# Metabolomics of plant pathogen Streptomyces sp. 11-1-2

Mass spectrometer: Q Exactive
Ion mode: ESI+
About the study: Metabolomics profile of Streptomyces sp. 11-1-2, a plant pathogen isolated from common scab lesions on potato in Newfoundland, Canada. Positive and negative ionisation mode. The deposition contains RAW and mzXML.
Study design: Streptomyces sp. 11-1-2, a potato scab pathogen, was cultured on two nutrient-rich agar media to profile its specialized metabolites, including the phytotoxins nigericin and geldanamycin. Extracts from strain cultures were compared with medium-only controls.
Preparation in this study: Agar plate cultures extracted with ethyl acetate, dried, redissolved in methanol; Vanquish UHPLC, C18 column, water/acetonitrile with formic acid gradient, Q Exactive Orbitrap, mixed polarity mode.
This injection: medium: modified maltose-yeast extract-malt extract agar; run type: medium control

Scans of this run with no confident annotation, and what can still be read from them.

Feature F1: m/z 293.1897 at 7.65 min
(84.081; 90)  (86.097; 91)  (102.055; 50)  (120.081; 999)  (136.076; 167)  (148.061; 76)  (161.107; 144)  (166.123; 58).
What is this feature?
By mass alone: 86.097 C5H12N+, 84.081 C5H10N+.

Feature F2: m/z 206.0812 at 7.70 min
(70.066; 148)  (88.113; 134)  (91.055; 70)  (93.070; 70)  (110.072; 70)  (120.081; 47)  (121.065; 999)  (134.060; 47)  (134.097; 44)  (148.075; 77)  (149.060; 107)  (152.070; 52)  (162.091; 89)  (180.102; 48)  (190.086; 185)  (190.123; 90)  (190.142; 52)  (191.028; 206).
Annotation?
Ion formula probably C11H12NO3+.
Peak assignments: 162.091 = C10H12NO+ | 152.070 = C8H10NO2+ | 149.060 = C9H9O2+ | 148.075 = C9H10NO+ | 134.097 = C9H12N+ | 134.060 = C8H8NO+ | 121.065 = C8H9O+ | 120.081 = C8H10N+ | 93.070 = C7H9+ | 91.055 = C7H7+ | 70.066 = C4H8N+

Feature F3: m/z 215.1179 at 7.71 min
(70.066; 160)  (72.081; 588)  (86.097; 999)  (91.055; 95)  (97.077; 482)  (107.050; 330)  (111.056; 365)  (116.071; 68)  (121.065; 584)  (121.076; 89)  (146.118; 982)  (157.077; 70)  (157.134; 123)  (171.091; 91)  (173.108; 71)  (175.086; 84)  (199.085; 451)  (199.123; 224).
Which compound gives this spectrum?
Composition C13H15N2O+; not identified further. A better scan would help confirm this.

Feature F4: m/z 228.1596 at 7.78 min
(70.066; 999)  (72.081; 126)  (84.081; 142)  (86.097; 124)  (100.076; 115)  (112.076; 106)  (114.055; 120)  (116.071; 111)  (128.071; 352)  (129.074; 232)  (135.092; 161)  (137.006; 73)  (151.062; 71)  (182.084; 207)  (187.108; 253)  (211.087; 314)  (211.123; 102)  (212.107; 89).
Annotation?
Ion C12H22NO3+, likely [M+H]+ of C12H21NO3; structure open.
Peak assignments: 128.071 = C6H10NO2+ | 116.071 = C5H10NO2+ | 114.055 = C5H8NO2+ | 112.076 = C6H10NO+ | 100.076 = C5H10NO+ | 86.097 = C5H12N+ | 84.081 = C5H10N+ | 72.081 = C4H10N+ | 70.066 = C4H8N+

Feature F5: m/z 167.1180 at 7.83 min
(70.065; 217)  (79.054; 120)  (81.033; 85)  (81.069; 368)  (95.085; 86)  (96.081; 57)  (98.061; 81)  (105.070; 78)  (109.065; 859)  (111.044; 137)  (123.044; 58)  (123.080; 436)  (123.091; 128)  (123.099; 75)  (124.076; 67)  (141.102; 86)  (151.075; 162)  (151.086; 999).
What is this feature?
Ion C9H15N2O+, likely [M+H]+ of C9H14N2O; structure open.
Peak assignments: 151.086 = C8H11N2O+ | 141.102 = C7H13N2O+ | 124.076 = C7H10NO+ | 123.080 = C8H11O+ | 109.065 = C7H9O+ | 105.070 = C8H9+ | 98.061 = C5H8NO+ | 96.081 = C6H10N+ | 95.085 = C7H11+ | 81.069 = C6H9+ | 81.033 = C5H5O+ | 79.054 = C6H7+ | 70.065 = C4H8N+

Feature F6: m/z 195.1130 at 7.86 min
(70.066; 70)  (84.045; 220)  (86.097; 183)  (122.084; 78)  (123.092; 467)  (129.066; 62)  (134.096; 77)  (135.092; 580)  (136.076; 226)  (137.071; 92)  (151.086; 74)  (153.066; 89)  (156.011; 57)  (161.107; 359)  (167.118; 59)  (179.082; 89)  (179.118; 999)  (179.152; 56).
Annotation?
Composition C10H15N2O2+; not identified further.
Peak assignments: 179.082 = C9H11N2O2+ | 167.118 = C9H15N2O+ | 153.066 = C7H9N2O2+ | 151.086 = C8H11N2O+ | 137.071 = C7H9N2O+ | 136.076 = C8H10NO+ | 135.092 = C8H11N2+ | 134.096 = C9H12N+ | 129.066 = C5H9N2O2+ | 123.092 = C7H11N2+ | 86.097 = C5H12N+ | 84.045 = C4H6NO+ | 70.066 = C4H8N+

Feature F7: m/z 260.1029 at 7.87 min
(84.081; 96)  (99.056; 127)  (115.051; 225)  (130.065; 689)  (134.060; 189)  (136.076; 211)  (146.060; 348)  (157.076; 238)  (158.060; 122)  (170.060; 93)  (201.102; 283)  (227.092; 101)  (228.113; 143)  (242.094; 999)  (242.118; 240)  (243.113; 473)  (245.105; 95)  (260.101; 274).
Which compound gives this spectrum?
Ion C13H14N3O3+, likely [M+H]+ of C13H13N3O3; structure open.
Candidates for C13H13N3O3 [M+H]+, with the chance of each: 13% O=C1NCC(=O)N2C1CC1(O)c3ccccc3NC21 (in silico) | 87% none of these
Peak assignments: 260.101 = C13H14N3O3+ precursor | 201.102 = C12H13N2O+ | 170.060 = C11H8NO+ | 158.060 = C10H8NO+ | 157.076 = C10H9N2+ | 146.060 = C9H8NO+ | 136.076 = C8H10NO+ | 134.060 = C8H8NO+ | 130.065 = C9H8N+ | 115.051 = C4H7N2O2+ | 99.056 = C4H7N2O+ | 84.081 = C5H10N+

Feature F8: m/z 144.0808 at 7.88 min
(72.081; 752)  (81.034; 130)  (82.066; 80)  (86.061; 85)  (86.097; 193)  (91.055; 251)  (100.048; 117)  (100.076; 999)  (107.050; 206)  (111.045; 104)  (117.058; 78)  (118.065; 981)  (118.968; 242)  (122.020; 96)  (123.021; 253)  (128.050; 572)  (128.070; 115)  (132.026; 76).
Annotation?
Composition C10H10N+; not identified further.

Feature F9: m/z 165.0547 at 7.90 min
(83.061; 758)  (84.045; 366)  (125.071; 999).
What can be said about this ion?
Composition C9H9O3+; not identified further. A better scan would help confirm this. Some main peaks are unassigned, so the spectrum may be mixed.

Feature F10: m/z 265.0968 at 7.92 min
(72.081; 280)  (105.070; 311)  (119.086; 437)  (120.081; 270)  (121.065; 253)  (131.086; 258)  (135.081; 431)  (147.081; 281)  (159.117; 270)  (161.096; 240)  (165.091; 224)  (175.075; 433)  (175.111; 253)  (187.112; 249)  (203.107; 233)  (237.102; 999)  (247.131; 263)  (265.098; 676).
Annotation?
Ion formula probably C16H13N2O2+. Another ion of the same compound would help confirm this.

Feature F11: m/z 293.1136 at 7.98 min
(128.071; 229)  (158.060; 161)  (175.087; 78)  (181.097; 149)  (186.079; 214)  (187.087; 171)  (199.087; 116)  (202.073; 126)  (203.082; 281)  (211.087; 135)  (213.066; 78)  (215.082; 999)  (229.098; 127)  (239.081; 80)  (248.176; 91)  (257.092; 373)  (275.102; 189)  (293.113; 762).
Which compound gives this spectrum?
Mass differences fit 2 H2O to 257.092, CH2O2 + H2O to 229.098. Candidate ion formulas, none certain: C14H17N2O5+ 0.90. The first would be C14H16N2O5 as [M+H]+. If C14H17N2O5+: assigned ions: 275.102 C14H15N2O4+, 257.092 C14H13N2O3+, 239.081 C14H11N2O2+, 229.098 C13H13N2O2+, 215.082 C12H11N2O2+, 213.066 C12H9N2O2+, 211.087 C13H11N2O+, 203.082 C11H11N2O2+, 199.087 C12H11N2O+, 187.087 C11H11N2O+, 181.097 C9H13N2O2+, 175.087 C10H11N2O+, 158.060 C10H8NO+, 128.071 C6H10NO2+.

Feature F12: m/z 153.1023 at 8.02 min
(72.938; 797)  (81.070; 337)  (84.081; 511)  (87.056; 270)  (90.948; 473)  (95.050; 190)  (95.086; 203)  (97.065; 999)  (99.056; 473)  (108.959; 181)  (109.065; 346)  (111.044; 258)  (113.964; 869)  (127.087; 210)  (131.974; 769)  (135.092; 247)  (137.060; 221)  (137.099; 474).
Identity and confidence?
Ion formula probably C8H13N2O+. A better scan would help confirm this. Some main peaks are unassigned, so the spectrum may be mixed.

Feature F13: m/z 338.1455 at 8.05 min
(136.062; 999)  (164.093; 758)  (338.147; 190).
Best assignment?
Ion C14H20N5O5+, likely [M+H]+ of C14H19N5O5; structure open.
Candidates for C14H19N5O5 [M+H]+, with the chance of each: 10% CCNc1ncnc2c1ncn2C1OC(COC(C)=O)C(O)C1O (in silico) | 90% none of these
Peak assignments: 338.147 = C14H20N5O5+ precursor | 164.093 = C7H10N5+ | 136.062 = C5H6N5+

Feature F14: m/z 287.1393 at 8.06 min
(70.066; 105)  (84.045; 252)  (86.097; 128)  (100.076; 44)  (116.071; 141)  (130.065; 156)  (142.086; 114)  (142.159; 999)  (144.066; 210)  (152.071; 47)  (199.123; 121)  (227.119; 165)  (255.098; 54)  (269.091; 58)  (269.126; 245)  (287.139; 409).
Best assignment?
Ion C16H19N2O3+, likely [M+H]+ of C16H18N2O3; structure open.
Peak assignments: 287.139 = C16H19N2O3+ precursor | 227.119 = C14H15N2O+ | 199.123 = C13H15N2+ | 152.071 = C8H10NO2+ | 144.066 = C6H10NO3+ | 142.086 = C7H12NO2+ | 130.065 = C9H8N+ | 116.071 = C5H10NO2+ | 100.076 = C5H10NO+ | 86.097 = C5H12N+ | 84.045 = C4H6NO+ | 70.066 = C4H8N+

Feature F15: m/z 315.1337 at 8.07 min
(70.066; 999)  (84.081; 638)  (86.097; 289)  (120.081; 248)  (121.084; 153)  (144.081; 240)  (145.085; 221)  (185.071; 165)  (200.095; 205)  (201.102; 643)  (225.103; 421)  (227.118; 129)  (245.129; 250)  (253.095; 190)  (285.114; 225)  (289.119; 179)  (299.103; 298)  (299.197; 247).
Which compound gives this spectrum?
Ion formula probably C17H19N2O4+. The call may need more than this one scan.
Peak assignments: 299.103 = C16H15N2O4+ | 289.119 = C15H17N2O4+ | 245.129 = C14H17N2O2+ | 227.118 = C14H15N2O+ | 225.103 = C14H13N2O+ | 201.102 = C12H13N2O+ | 200.095 = C12H12N2O+• | 185.071 = C11H9N2O+ | 144.081 = C10H10N+ | 120.081 = C8H10N+ | 86.097 = C5H12N+ | 84.081 = C5H10N+ | 70.066 = C4H8N+

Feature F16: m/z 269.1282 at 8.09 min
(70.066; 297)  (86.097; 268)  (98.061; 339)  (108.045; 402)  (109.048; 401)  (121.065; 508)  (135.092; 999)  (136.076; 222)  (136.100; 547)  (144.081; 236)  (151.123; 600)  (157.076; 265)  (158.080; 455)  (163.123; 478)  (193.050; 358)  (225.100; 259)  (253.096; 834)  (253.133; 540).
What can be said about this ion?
Ion formula probably C16H17N2O2+. Another ion of the same compound would help confirm this.
Peak assignments: 157.076 = C10H9N2+ | 144.081 = C10H10N+ | 136.100 = C8H12N2+• | 136.076 = C8H10NO+ | 135.092 = C8H11N2+ | 121.065 = C8H9O+ | 108.045 = C6H6NO+ | 98.061 = C5H8NO+ | 70.066 = C4H8N+

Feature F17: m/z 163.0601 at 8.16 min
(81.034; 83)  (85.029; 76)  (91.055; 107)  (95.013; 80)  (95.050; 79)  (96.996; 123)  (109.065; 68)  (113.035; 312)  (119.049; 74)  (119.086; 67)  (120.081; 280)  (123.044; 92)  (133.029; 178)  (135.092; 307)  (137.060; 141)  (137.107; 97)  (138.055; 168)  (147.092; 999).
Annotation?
By mass alone: 109.065 C7H9O+, 95.050 C6H7O+, 85.029 C4H5O2+.

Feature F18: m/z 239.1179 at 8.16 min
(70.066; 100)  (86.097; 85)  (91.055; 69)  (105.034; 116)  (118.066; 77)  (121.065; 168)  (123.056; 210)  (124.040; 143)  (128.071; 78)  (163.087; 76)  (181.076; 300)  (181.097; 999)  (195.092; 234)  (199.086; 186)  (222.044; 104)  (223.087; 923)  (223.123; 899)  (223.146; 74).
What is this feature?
Reads as calcium adduct ion (CaC9H19N4O+).

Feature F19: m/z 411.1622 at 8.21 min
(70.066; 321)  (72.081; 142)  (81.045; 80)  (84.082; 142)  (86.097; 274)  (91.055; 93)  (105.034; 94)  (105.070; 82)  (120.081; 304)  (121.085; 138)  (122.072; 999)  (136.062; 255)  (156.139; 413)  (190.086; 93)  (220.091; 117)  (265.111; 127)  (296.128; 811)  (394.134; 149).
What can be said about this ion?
By mass alone: 156.139 C9H18NO+, 136.062 C5H6N5+, 122.072 C6H8N3+, 120.081 C8H10N+, 105.070 C8H9+, 91.055 C7H7+, 86.097 C5H12N+, 81.045 C4H5N2+, 72.081 C4H10N+. Commonly read as 136.062 (protonated adenine), 120.081 (phenylalanine immonium), 86.097 (leucine or isoleucine immonium), though other structures fit.

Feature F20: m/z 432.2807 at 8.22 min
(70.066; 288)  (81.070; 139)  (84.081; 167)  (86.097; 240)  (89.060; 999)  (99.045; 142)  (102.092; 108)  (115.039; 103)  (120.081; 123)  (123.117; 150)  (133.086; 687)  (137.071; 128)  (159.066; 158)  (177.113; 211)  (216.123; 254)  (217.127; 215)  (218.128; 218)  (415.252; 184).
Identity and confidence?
Ion formula probably C18H42NO10+.
Peak assignments: 216.123 = C10H18NO4+ | 177.113 = C8H17O4+ | 159.066 = C7H11O4+ | 133.086 = C6H13O3+ | 123.117 = C9H15+ | 120.081 = C8H10N+ | 115.039 = C5H7O3+ | 102.092 = C5H12NO+ | 99.045 = C5H7O2+ | 89.060 = C4H9O2+ | 86.097 = C5H12N+ | 84.081 = C5H10N+ | 81.070 = C6H9+ | 70.066 = C4H8N+

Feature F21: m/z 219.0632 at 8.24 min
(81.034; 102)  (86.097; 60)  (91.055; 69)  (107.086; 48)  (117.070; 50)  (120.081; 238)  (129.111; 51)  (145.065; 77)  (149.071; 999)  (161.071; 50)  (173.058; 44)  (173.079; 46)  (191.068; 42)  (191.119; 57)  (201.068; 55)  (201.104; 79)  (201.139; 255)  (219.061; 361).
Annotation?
By mass alone: 117.070 C9H9+, 91.055 C7H7+, 86.097 C5H12N+, 81.034 C5H5O+.

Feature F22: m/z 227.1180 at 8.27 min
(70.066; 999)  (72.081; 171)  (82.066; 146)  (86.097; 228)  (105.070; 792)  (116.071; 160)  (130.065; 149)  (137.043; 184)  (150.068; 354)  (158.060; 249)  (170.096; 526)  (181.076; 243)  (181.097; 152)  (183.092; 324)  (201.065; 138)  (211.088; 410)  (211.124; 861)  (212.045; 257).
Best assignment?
Ion formula probably C14H15N2O+.
Peak assignments: 211.088 = C13H11N2O+ | 183.092 = C12H11N2+ | 181.076 = C12H9N2+ | 170.096 = C12H12N+ | 158.060 = C10H8NO+ | 130.065 = C9H8N+ | 105.070 = C8H9+ | 82.066 = C5H8N+ | 72.081 = C4H10N+ | 70.066 = C4H8N+

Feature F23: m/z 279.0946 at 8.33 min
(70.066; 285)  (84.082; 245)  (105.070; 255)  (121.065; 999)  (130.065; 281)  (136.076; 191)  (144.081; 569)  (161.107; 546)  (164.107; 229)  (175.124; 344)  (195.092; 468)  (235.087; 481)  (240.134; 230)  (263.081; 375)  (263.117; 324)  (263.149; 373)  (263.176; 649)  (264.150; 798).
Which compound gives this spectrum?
By mass alone: 136.076 C8H10NO+, 121.065 C8H9O+, 70.066 C4H8N+. Commonly read as 136.076 (tyrosine immonium), 70.066 (proline immonium), though other structures fit.

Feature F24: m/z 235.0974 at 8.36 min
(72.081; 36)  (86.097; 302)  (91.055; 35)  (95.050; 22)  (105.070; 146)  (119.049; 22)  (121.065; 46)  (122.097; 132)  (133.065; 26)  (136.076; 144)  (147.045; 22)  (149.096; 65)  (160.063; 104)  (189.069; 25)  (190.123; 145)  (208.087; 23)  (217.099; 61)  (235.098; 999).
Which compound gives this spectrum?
Mass differences fit C3H2O3 to 149.096. By mass alone: 149.096 C10H13O+, 121.065 C8H9O+, 105.070 C8H9+, 95.050 C6H7O+, 91.055 C7H7+, 86.097 C5H12N+, 72.081 C4H10N+. Commonly read as 86.097 (leucine or isoleucine immonium), though other structures fit.

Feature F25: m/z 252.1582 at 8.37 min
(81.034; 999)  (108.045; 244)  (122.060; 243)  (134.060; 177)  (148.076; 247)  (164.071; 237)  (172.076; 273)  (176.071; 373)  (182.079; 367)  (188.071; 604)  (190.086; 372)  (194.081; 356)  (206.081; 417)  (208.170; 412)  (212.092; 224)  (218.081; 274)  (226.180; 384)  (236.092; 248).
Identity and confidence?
Mass differences fit CO2 to 208.170. By mass alone: 122.060 C7H8NO+, 108.045 C6H6NO+, 81.034 C5H5O+.
